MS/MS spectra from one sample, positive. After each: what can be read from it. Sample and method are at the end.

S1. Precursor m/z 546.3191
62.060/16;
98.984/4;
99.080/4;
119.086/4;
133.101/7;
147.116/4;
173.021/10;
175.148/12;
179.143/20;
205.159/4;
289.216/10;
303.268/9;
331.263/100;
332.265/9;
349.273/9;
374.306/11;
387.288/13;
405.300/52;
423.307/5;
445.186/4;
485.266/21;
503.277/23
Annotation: Ion C27H49NO8P+, likely [M+H]+ of C27H48NO8P; structure open. Class: Glycerophospholipids. Confidence 0.88. Retention time: 358 s.
Chance of each structure for C27H48NO8P [M+H]+: CCCCCc1oc(C=CCCCCCCCCC(=O)OCC(O)COP(=O)(O)OCCN)c(C)c1C (in silico) (9%); CCCCCc1oc(C=CCCCCCCCCC(=O)OC(CO)COP(=O)(O)OCCN)c(C)c1C (in silico) (3%); not listed (88%)
Peak formulas, by exact mass: 503.277: C25H44O8P+ (C2H5N lost); 485.266: C25H42O7P+ (C2H7NO lost); 405.300: C25H41O4+; 387.288: C25H39O3+; 374.306: C24H40NO2+; 349.273: C22H37O3+; 331.263: C22H35O2+; 303.268: C21H35O+; 289.216: C19H29O2+; 205.159: C14H21O+; 179.143: C12H19O+; 175.148: C13H19+; 173.021: C3H10O6P+; 147.116: C11H15+; 133.101: C10H13+; 98.984: H4O4P+; 62.060: C2H8NO+

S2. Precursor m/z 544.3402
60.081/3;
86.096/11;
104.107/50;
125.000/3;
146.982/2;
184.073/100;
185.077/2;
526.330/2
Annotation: A weak lead: LPC 20:4, C28H50NO7P, [M+H]+. Confidence 0.62. Retention time: 395 s.
Peak formulas, by exact mass: 184.073: C5H15NO4P+; 104.107: C5H14NO+; 86.096: C5H12N+

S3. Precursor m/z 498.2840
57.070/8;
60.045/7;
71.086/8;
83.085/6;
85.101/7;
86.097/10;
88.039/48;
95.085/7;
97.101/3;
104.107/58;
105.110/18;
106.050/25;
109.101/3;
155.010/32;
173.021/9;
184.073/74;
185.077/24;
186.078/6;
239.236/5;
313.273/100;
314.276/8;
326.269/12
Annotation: A weak lead: LPS 16:0, C22H44NO9P, [M+H]+. Confidence 0.55. Retention time: 432 s.
Peak formulas, by exact mass: 326.269: C19H36NO3+; 313.273: C19H37O3+; 239.236: C16H31O+; 184.073: C5H15NO4P+; 173.021: C3H10O6P+; 155.010: C3H8O5P+; 106.050: C3H8NO3+; 104.107: C5H14NO+; 95.085: C7H11+; 88.039: C3H6NO2+; 86.097: C5H12N+; 85.101: C6H13+; 83.085: C6H11+; 71.086: C5H11+; 60.045: C2H6NO+; 57.070: C4H9+

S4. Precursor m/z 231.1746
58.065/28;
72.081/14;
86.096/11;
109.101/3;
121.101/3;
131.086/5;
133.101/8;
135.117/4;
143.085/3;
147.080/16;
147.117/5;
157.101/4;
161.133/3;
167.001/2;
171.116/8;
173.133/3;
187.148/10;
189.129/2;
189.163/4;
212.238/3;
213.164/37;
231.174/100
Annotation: Losses from the precursor: H2O to 213.164. Small ions: 173.133 C13H17+, 161.133 C12H17+, 157.101 C12H13+, 147.117 C11H15+, 143.085 C11H11+, 135.117 C10H15+, 133.101 C10H13+, 131.086 C10H11+, 121.101 C9H13+. Formula: undetermined. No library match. Retention time: 439 s.

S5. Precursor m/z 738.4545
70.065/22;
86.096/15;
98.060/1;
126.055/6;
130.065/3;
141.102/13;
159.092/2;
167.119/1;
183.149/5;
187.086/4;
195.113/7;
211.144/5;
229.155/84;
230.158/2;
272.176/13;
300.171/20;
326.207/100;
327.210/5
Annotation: Small ions: 141.102 C7H13N2O+, 126.055 C6H8NO2+, 86.096 C5H12N+, 70.065 C4H8N+. Possible markers: 86.096 (leucine or isoleucine immonium), 70.065 (proline immonium). Formula: undetermined. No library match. Retention time: 255 s.

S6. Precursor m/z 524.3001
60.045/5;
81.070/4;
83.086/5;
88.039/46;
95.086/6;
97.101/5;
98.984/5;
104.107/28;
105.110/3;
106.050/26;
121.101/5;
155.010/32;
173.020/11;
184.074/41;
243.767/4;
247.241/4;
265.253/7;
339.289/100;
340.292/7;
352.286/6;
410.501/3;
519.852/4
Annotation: Likely the lipid LPS 18:1 (C24H46NO9P, [M+H]+). Confidence 0.89. Retention time: 450 s.
Peak formulas, by exact mass: 352.286: C21H38NO3+; 339.289: C21H39O3+; 265.253: C18H33O+; 247.241: C18H31+; 184.074: C5H15NO4P+; 173.020: C3H10O6P+; 155.010: C3H8O5P+; 121.101: C9H13+; 106.050: C3H8NO3+; 104.107: C5H14NO+; 98.984: H4O4P+; 97.101: C7H13+; 95.086: C7H11+; 88.039: C3H6NO2+; 83.086: C6H11+; 60.045: C2H6NO+

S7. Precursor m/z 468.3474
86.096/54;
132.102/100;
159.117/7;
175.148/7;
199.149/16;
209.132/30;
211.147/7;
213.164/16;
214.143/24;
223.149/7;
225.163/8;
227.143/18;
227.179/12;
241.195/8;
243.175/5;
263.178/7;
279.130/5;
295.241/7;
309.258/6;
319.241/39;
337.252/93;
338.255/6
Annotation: Ion C30H46NO3+, likely [M+H-2H2O]+ of C30H49NO5; structure open. Class: Steroids and steroid derivatives. Confidence 0.86. Retention time: 353 s.
Peak formulas, by exact mass: 337.252: C24H33O+; 309.258: C23H33+; 295.241: C22H31+; 243.175: C17H23O+; 241.195: C18H25+; 227.179: C17H23+; 227.143: C16H19O+; 225.163: C17H21+; 223.149: C17H19+; 214.143: C11H20NO3+; 213.164: C16H21+; 211.147: C16H19+; 209.132: C16H17+; 199.149: C15H19+; 175.148: C13H19+; 159.117: C12H15+; 132.102: C6H14NO2+; 86.096: C5H12N+

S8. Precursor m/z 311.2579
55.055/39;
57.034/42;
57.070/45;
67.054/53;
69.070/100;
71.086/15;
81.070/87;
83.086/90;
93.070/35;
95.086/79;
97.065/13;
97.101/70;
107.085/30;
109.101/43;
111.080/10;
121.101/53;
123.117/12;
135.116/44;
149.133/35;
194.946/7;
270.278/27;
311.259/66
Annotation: Ion C19H35O3+, likely [M+H-H2O]+ of C19H36O4; structure open. Class: Glycerolipids. Confidence 0.88. Retention time: 481 s.
Peak formulas, by exact mass: 311.259: C19H35O3+ (precursor); 149.133: C11H17+; 135.116: C10H15+; 123.117: C9H15+; 121.101: C9H13+; 111.080: C7H11O+; 109.101: C8H13+; 107.085: C8H11+; 97.101: C7H13+; 97.065: C6H9O+; 95.086: C7H11+; 93.070: C7H9+; 83.086: C6H11+; 81.070: C6H9+; 71.086: C5H11+; 69.070: C5H9+; 67.054: C5H7+; 57.070: C4H9+; 57.034: C3H5O+; 55.055: C4H7+

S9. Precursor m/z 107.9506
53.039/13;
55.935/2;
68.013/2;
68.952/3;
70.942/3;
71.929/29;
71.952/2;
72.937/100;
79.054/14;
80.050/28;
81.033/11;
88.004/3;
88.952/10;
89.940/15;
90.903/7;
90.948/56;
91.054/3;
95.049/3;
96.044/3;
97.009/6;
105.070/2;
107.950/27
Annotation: Reads as inorganic or metal-containing ion. Confidence 0.80. Retention time: 900 s.

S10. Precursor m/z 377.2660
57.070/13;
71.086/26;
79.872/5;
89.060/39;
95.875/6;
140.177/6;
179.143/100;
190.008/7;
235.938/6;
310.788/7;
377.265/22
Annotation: Likely the lipid MG 18:2 (C21H38O4, [M+Na]+). Another ion of the same compound would help confirm this. Confidence 0.76. Retention time: 493 s.
Peak formulas, by exact mass: 377.265: C21H38NaO4+ (precursor); 179.143: C12H19O+; 71.086: C5H11+; 57.070: C4H9+

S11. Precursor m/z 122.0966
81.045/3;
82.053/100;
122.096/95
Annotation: Ion formula probably C8H12N+. Much of the strong signal is not assigned to this ion. Retention time: 545 s.

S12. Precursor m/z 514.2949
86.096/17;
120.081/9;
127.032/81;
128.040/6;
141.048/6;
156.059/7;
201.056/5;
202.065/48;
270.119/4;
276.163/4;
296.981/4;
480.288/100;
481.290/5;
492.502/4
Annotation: Small ions: 120.081 C8H10N+, 86.096 C5H12N+. Possible markers: 86.096 (leucine or isoleucine immonium). Ranked ion formulas (unconfirmed): C25H44N3O6S+ (score 0.39, explains 88%). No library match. Retention time: 255 s.

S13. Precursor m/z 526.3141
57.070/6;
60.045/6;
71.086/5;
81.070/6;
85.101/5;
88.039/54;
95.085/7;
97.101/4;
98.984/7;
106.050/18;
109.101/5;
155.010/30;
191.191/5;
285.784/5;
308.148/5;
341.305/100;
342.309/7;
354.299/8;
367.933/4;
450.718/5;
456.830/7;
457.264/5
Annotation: A weak lead: LPS 18:0, C24H48NO9P, [M+H]+. Confidence 0.67. Retention time: 720 s.
Peak formulas, by exact mass: 341.305: C21H41O3+; 155.010: C3H8O5P+; 109.101: C8H13+; 106.050: C3H8NO3+; 98.984: H4O4P+; 97.101: C7H13+; 95.085: C7H11+; 88.039: C3H6NO2+; 85.101: C6H13+; 81.070: C6H9+; 71.086: C5H11+; 60.045: C2H6NO+; 57.070: C4H9+

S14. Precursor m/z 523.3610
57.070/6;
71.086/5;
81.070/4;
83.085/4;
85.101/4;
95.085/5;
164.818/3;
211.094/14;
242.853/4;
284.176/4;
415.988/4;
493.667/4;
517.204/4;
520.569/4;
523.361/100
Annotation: Ion formula probably C28H52NaO7+. Confidence 0.72. Retention time: 537 s.
Peak formulas, by exact mass: 523.361: C28H52NaO7+ (precursor); 284.176: C19H24O2+•; 211.094: C9H16NaO4+; 95.085: C7H11+; 85.101: C6H13+; 83.085: C6H11+; 81.070: C6H9+; 71.086: C5H11+; 57.070: C4H9+

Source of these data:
Study organism: Mammalia
Acquired on: Q Exactive
Material: in vitro digested food
Extract: 50% methanol
Method: LC-MS/MS, Q Exactive, DDA
Study: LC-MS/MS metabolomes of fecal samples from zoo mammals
